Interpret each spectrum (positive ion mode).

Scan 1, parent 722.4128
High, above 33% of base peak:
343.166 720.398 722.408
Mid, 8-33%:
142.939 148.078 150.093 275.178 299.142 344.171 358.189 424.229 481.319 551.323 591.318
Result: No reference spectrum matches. No confident formula. Elutes at 257 s.

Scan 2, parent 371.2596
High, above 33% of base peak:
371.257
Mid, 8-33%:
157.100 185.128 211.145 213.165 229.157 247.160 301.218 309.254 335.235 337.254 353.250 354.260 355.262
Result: Ion formula C24H35O3+; adduct and structure open. A better scan would help confirm this. Elutes at 257 s.

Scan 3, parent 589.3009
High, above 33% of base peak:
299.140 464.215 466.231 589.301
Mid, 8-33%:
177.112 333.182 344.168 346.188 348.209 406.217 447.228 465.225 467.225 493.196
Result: Tentative composition C33H41N4O6+. Class: Tetrapyrroles and derivatives. A better scan would help confirm this. Elutes at 258 s.
Assigned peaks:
  m/z 299.140 C17H19N2O3+
  m/z 333.182 C21H23N3O+•
  m/z 344.168 C14H24N4O6+•
  m/z 346.188 C19H26N2O4+•
  m/z 348.209 C24H28O2+•
  m/z 406.217 C29H28NO+
  m/z 447.228 C27H31N2O4+
  m/z 589.301 precursor

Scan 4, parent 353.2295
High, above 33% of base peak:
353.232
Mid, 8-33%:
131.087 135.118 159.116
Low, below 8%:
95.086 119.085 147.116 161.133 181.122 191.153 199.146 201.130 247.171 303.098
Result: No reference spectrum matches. No confident formula. By mass alone: 161.133 C12H17+, 159.116 C12H15+. Elutes at 259 s.

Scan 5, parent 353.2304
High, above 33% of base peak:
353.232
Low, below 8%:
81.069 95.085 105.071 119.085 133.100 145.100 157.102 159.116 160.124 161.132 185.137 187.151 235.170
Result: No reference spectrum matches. No confident formula. By mass alone: 119.085 C9H11+, 95.085 C7H11+. Elutes at 259 s.

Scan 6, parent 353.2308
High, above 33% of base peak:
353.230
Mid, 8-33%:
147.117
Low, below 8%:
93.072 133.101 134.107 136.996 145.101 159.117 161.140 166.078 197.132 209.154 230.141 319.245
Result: Tentative composition C20H33O5+. A better scan would help confirm this. Elutes at 260 s.

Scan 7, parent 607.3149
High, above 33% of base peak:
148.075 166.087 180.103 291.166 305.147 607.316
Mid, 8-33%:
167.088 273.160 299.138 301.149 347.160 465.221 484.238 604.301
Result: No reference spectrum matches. No confident formula. By mass alone: 166.087 C9H12NO2+. Elutes at 260 s.

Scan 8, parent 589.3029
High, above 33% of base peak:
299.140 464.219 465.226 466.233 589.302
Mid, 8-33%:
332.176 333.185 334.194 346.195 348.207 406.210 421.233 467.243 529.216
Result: Likely formula C33H40N4O6 ([M+H]+, ion C33H41N4O6+). Class: Tetrapyrroles and derivatives. Elutes at 261 s.
Chance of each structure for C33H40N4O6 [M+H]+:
  CC=C1C(=CC2=NC(=Cc3[nH]c(CC4NC(=O)C(CC)=C4C)c(C)c3CCC(=O)O)C(CCC(=O)O)=C2C)NC(=O)C1C (in silico), p=0.13
  other, p=0.87
Assigned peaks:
  m/z 332.176 C21H22N3O+
  m/z 333.185 C23H25O2+
  m/z 334.194 C23H26O2+•
  m/z 348.207 C22H26N3O+
  m/z 406.210 C21H30N2O6+•
  m/z 421.233 C22H33N2O6+
  m/z 464.219 C26H30N3O5+
  m/z 465.226 C28H33O6+
  m/z 466.233 C26H32N3O5+
  m/z 589.302 precursor

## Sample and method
Source: Homo sapiens
MS platform: maXis
Study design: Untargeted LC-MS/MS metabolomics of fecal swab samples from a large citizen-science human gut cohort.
Clinical group: unhealthy (not otherwise specified)
Material: feces
Extract: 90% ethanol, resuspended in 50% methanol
Data set: AmericanGut3K dataset
Repository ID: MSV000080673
